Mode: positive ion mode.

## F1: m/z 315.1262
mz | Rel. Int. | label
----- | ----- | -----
105.0331 | 102 | C7H5O+ benzoyl
149.0136 | 103 | 
149.0605 | 999 | C9H9O2+
Call: [M+H]+ of C18H18O5, probably Diethylene glycol dibenzoate, O=C(OCCOCCOC(=O)c1ccccc1)c1ccccc1. It comes off at 7.0 min.
Ranked candidates for C18H18O5 [M+H]+: 0.87 Diethylene glycol dibenzoate, O=C(OCCOCCOC(=O)c1ccccc1)c1ccccc1; 0.13 not listed

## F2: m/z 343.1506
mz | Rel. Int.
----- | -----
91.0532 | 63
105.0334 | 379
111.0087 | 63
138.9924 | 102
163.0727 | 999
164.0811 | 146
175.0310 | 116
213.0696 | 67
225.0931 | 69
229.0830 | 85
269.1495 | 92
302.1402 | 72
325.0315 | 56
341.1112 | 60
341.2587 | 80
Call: The ion is C20H23O5+. A better scan would help confirm this. Much of the strong signal is not assigned to this ion. It comes off at 7.0 min.

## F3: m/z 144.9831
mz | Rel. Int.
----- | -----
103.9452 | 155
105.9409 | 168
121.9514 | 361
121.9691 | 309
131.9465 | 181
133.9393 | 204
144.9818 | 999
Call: Tentative composition C5H2N2NaS+. A better scan would help confirm this. Much of the strong signal is not assigned to this ion. It comes off at 7.3 min.

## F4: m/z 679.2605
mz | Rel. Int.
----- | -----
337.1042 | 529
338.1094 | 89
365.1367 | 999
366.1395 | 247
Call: Candidate ion formulas, none certain: C33H43O15+ (score 0.29, explains 97%). It comes off at 6.7 min.

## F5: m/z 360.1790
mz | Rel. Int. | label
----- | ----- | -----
105.0175 | 91 | C3H5O4+
105.0318 | 92 | C7H5O+
163.0362 | 94 | 
163.0739 | 999 | C10H11O2+
164.0626 | 112 | 
164.1399 | 99 | 
165.0341 | 96 | 
189.1588 | 118 | 
207.0829 | 77 | 
290.1658 | 92 | 
321.2806 | 97 | 
343.1546 | 77 | C20H23O5+
344.1357 | 47 | 
344.1598 | 64 | 
358.3105 | 55 | 
358.3428 | 69 | 
Call: Tentatively Di(propylene glycol) dibenzoate, CC(COCC(C)OC(=O)c1ccccc1)OC(=O)c1ccccc1 or a related isomer (C20H22O5, [M+NH4]+). A better scan would help confirm this. It comes off at 6.9 min.
Ranked candidates for C20H22O5 [M+NH4]+: 0.26 Di(propylene glycol) dibenzoate, CC(COCC(C)OC(=O)c1ccccc1)OC(=O)c1ccccc1; 0.09 2-(2-benzoyloxypropoxy)propyl benzoate, CC(COC(=O)c1ccccc1)OCC(C)OC(=O)c1ccccc1; 0.08 2-(1-benzoyloxypropan-2-yloxy)propyl benzoate, CC(COC(=O)c1ccccc1)OC(C)COC(=O)c1ccccc1; 0.06 3-(3-benzoyloxypropoxy)propyl benzoate, O=C(OCCCOCCCOC(=O)c1ccccc1)c1ccccc1; 0.51 not listed

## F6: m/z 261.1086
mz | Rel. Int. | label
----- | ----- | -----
143.1054 | 32 | C8H15O2+
176.0753 | 25 | 
183.0810 | 61 | C13H11O+
261.1097 | 999 | C13H18NaO4+ precursor
Call: Tentative composition C13H18NaO4+. A better scan would help confirm this. It comes off at 7.6 min.

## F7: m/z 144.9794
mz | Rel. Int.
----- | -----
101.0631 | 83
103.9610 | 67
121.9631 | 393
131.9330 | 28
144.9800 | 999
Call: Tentative composition C2H7ClO3P+. A better scan would help confirm this. It comes off at 6.9 min.

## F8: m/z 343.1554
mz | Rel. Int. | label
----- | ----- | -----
105.0261 | 65 | 
109.1032 | 94 | 
122.0938 | 62 | 
133.0872 | 44 | 
138.9427 | 53 | 
157.0120 | 108 | C6H5O5+
163.0133 | 69 | 
163.0739 | 999 | C10H11O2+
164.0805 | 195 | 
227.1655 | 70 | 
235.1645 | 57 | 
283.0706 | 48 | 
283.2543 | 42 | 
341.2397 | 49 | 
341.2813 | 80 | 
Call: Tentatively Di(propylene glycol) dibenzoate, CC(COCC(C)OC(=O)c1ccccc1)OC(=O)c1ccccc1 (C20H22O5, [M+H]+). A better scan would help confirm this. It comes off at 7.1 min.
Ranked candidates for C20H22O5 [M+H]+: 0.57 Di(propylene glycol) dibenzoate, CC(COCC(C)OC(=O)c1ccccc1)OC(=O)c1ccccc1; 0.10 2-(2-benzoyloxypropoxy)propyl benzoate, CC(COC(=O)c1ccccc1)OCC(C)OC(=O)c1ccccc1; 0.09 3-(3-benzoyloxypropoxy)propyl benzoate, O=C(OCCCOCCCOC(=O)c1ccccc1)c1ccccc1; 0.08 2-(1-benzoyloxypropan-2-yloxy)propyl benzoate, CC(COC(=O)c1ccccc1)OC(C)COC(=O)c1ccccc1; 0.16 not listed

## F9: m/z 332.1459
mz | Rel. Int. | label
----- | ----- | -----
105.0296 | 77 | 
147.0683 | 120 | 
148.0600 | 105 | C5H10NO4+
148.9904 | 57 | 
149.0602 | 999 | C9H9O2+
150.0562 | 49 | C8H8NO2+
330.1850 | 59 | 
Call: The ion is C18H22NO5+. A better scan would help confirm this. It comes off at 7.0 min.

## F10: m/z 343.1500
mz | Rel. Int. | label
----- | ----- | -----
105.0392 | 148 | 
163.0104 | 110 | 
163.0304 | 92 | 
163.0735 | 999 | C10H11O2+
164.0804 | 61 | 
197.1955 | 62 | 
225.1060 | 59 | 
Call: Tentatively Di(propylene glycol) dibenzoate, CC(COCC(C)OC(=O)c1ccccc1)OC(=O)c1ccccc1 (C20H22O5, [M+H]+). Likely class: Benzene and substituted derivatives. A better scan would help confirm this. It comes off at 7.6 min.
Ranked candidates for C20H22O5 [M+H]+: 0.56 Di(propylene glycol) dibenzoate, CC(COCC(C)OC(=O)c1ccccc1)OC(=O)c1ccccc1; 0.10 2-(2-benzoyloxypropoxy)propyl benzoate, CC(COC(=O)c1ccccc1)OCC(C)OC(=O)c1ccccc1; 0.09 3-(3-benzoyloxypropoxy)propyl benzoate, O=C(OCCCOCCCOC(=O)c1ccccc1)c1ccccc1; 0.08 2-(1-benzoyloxypropan-2-yloxy)propyl benzoate, CC(COC(=O)c1ccccc1)OC(C)COC(=O)c1ccccc1; 0.17 not listed

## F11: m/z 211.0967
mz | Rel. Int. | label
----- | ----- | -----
105.0332 | 417 | C7H5O+ benzoyl
106.0348 | 157 | 
149.0601 | 999 | C9H9O2+
Call: [M+H]+ of C11H14O4, probably 2-(2-Hydroxyethoxy)ethyl benzoate, O=C(OCCOCCO)c1ccccc1. Likely class: Benzene and substituted derivatives. It comes off at 7.6 min.
Ranked candidates for C11H14O4 [M+H]+: 0.76 2-(2-Hydroxyethoxy)ethyl benzoate, O=C(OCCOCCO)c1ccccc1; 0.24 not listed

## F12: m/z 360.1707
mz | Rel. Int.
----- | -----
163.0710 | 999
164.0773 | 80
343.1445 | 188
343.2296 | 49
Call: Precursor loses NH3 to 343.1445. It comes off at 6.6 min.

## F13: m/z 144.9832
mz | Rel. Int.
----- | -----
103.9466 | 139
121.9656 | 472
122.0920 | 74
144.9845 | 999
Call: The ion is C5H2N2NaS+. A better scan would help confirm this. It comes off at 6.5 min.

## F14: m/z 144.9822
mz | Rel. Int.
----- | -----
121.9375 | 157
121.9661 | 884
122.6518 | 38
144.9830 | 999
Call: The ion is C5H2N2NaS+. A better scan would help confirm this. Much of the strong signal is not assigned to this ion. It comes off at 7.4 min.

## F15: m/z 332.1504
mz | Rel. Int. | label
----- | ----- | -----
91.0535 | 100 | C7H7+
105.0353 | 151 | C7H5O+
135.0906 | 83 | 
148.9516 | 78 | 
149.0349 | 301 | 
149.0599 | 999 | C9H9O2+
150.0540 | 57 | C8H8NO2+
151.0533 | 45 | C12H7+
218.0438 | 116 | C11H8NO4+
227.2030 | 97 | 
249.2263 | 54 | 
315.0839 | 61 | 
315.1142 | 156 | 
316.1317 | 87 | 
330.2012 | 64 | 
Call: [M+NH4]+ of C18H18O5; probably Diethylene glycol dibenzoate, O=C(OCCOCCOC(=O)c1ccccc1)c1ccccc1 or a near isomer. It comes off at 7.0 min.
Ranked candidates for C18H18O5 [M+NH4]+: 0.40 Diethylene glycol dibenzoate, O=C(OCCOCCOC(=O)c1ccccc1)c1ccccc1; 0.60 not listed

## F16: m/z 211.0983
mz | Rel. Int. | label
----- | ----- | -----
95.0908 | 90 | 
105.0297 | 100 | 
105.0428 | 80 | 
107.0852 | 178 | C8H11+
149.0065 | 102 | 
149.0599 | 999 | C9H9O2+
175.1542 | 82 | 
Call: Tentatively 2-(2-Hydroxyethoxy)ethyl benzoate, O=C(OCCOCCO)c1ccccc1 (C11H14O4, [M+H]+). Likely class: Benzene and substituted derivatives. A better scan would help confirm this. It comes off at 7.0 min.
Ranked candidates for C11H14O4 [M+H]+: 0.68 2-(2-Hydroxyethoxy)ethyl benzoate, O=C(OCCOCCO)c1ccccc1; 0.32 not listed

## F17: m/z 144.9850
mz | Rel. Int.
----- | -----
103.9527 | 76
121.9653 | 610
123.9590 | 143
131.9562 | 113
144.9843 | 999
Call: Tentative composition C5H2N2NaS+. It comes off at 7.5 min.

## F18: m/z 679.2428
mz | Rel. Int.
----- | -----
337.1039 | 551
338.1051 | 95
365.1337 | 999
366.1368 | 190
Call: Candidate ion formulas, none certain: C29H43O18+ (score 0.37, explains 96%). It comes off at 6.6 min.

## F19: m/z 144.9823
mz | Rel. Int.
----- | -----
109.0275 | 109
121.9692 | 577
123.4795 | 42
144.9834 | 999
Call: The ion is C5H2N2NaS+. A better scan would help confirm this. It comes off at 6.6 min.

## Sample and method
Mass spectrometer: maXis
Run type: blank
Method: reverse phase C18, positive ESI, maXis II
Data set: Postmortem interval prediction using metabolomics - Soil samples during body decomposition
